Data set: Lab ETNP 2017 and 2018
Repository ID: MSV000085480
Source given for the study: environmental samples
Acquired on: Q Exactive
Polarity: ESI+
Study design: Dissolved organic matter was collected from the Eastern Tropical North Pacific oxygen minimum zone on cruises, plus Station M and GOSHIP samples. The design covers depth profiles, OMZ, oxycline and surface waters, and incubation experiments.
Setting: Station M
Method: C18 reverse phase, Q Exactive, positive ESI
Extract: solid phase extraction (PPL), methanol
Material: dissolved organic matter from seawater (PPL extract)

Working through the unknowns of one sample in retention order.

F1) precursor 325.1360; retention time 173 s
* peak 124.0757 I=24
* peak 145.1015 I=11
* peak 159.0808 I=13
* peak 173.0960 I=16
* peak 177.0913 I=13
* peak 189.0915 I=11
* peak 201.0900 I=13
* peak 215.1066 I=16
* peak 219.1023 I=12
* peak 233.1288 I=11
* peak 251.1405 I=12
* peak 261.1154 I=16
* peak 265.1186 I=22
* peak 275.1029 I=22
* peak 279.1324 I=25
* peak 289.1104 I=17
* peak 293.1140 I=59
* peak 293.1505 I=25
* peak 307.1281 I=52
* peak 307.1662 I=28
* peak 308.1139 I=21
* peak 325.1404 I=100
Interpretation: Best ion formula, uncertain: C16H19F2N2O3+.

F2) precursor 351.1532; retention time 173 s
* peak 124.0761 I=3 C7H10NO+
* peak 157.1013 I=4 C12H13+
* peak 173.0961 I=4 C12H13O+
* peak 199.1122 I=3 C14H15O+
* peak 227.1056 I=4
* peak 259.1035 I=3
* peak 273.1195 I=6 C12H19NO6+•
* peak 277.1193 I=16 C14H17N2O4+ (C3H6O2 lost)
* peak 287.1309 I=5
* peak 291.1339 I=11 C15H19N2O4+ (C2H4O2 lost)
* peak 301.1184 I=7 C16H17N2O4+ (CH6O2 lost)
* peak 305.1076 I=4
* peak 305.1471 I=9
* peak 315.1272 I=5
* peak 319.0907 I=4
* peak 319.1292 I=24 C16H19N2O5+ (CH4O lost)
* peak 319.1664 I=4
* peak 333.1038 I=7
* peak 333.1439 I=29 C17H21N2O5+ (H2O lost)
* peak 333.1855 I=9
* peak 334.1292 I=5 C17H20NO6+ (NH3 lost)
* peak 351.1559 I=100 C17H23N2O6+ (precursor)
Interpretation: Best ion formula, uncertain: C17H23N2O6+.

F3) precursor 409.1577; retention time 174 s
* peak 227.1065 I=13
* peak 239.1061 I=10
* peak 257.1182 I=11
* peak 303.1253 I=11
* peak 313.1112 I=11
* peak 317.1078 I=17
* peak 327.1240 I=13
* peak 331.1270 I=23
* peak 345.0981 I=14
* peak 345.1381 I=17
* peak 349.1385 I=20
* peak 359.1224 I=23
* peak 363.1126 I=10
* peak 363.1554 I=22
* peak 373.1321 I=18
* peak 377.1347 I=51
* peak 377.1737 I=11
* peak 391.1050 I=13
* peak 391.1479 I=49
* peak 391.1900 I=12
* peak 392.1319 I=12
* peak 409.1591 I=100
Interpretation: Reads as calcium adduct ion (CaC14H31N3O6S+).

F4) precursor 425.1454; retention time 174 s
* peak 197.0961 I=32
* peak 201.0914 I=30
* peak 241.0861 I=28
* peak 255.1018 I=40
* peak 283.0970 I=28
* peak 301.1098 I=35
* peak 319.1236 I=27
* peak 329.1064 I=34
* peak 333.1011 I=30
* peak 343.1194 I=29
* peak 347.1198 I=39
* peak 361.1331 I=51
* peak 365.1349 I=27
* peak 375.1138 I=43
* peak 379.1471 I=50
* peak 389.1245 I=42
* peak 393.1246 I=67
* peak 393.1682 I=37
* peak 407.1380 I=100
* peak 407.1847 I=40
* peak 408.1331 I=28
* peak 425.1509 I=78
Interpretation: Best ion formula, uncertain: C20H25O10+. A better scan would help confirm this.

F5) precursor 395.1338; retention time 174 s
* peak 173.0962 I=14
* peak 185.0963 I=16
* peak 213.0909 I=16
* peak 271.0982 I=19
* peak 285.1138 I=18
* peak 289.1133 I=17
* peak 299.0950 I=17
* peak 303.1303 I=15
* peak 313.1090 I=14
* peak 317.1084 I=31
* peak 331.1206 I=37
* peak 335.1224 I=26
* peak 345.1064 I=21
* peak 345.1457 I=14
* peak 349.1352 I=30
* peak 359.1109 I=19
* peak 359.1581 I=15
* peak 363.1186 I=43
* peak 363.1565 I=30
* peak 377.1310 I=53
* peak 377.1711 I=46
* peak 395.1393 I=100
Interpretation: The ion is C19H23O9+. A better scan would help confirm this.

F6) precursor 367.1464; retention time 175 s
* peak 159.0808 I=11
* peak 173.0962 I=12 C12H13O+
* peak 187.0754 I=10 C12H11O2+
* peak 201.0906 I=12 C13H13O2+
* peak 215.1065 I=17 C14H15O2+
* peak 243.1011 I=14 C15H15O3+
* peak 257.1169 I=15 C16H17O3+
* peak 271.0983 I=10 C19H13NO+•
* peak 285.1134 I=15
* peak 289.1152 I=22
* peak 303.1262 I=22
* peak 307.1278 I=25
* peak 317.1132 I=18
* peak 321.0990 I=13
* peak 321.1414 I=22 C20H18FN2O+ (CH2O2 lost)
* peak 331.1222 I=16
* peak 335.1242 I=51
* peak 335.1614 I=16
* peak 349.1373 I=57
* peak 349.1773 I=21
* peak 350.1234 I=16
* peak 367.1488 I=100 C21H20FN2O3+ (precursor)
Interpretation: Best ion formula, uncertain: C21H20FN2O3+. A better scan would help confirm this.

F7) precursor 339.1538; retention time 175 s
* peak 173.0961 I=8 C12H13O+
* peak 187.1116 I=8 C13H15O+
* peak 189.0907 I=7 C12H13O2+
* peak 201.0905 I=9 C13H13O2+
* peak 203.1056 I=7
* peak 215.1061 I=9 C14H15O2+
* peak 247.0981 I=7
* peak 250.1081 I=8 C13H16NO4+ (C3H7NO2 lost)
* peak 261.1259 I=10
* peak 275.0901 I=8
* peak 275.1271 I=10
* peak 279.1339 I=15 C14H19N2O4+ (C2H4O2 lost)
* peak 289.1178 I=11 C15H17N2O4+ (CH6O2 lost)
* peak 293.1491 I=11 C15H21N2O4+ (CH2O2 lost)
* peak 294.1331 I=8 C15H20NO5+ (CH3NO lost)
* peak 303.1258 I=8
* peak 307.0920 I=7
* peak 307.1298 I=32 C15H19N2O5+ (CH4O lost)
* peak 321.1014 I=9
* peak 321.1434 I=32 C16H21N2O5+ (H2O lost)
* peak 322.1309 I=11
* peak 339.1558 I=100 C16H23N2O6+ (precursor)
Interpretation: Best ion formula, uncertain: C16H23N2O6+.

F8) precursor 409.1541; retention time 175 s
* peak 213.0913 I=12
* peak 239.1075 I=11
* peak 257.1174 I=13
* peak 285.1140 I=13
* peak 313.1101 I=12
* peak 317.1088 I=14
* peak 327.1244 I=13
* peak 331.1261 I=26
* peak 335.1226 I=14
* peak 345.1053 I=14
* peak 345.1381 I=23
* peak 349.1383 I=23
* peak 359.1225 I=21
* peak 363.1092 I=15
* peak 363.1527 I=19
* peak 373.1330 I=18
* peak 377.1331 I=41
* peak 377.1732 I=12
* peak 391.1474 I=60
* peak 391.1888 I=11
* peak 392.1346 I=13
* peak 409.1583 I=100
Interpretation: Reads as calcium adduct ion (CaC14H31N3O6S+).
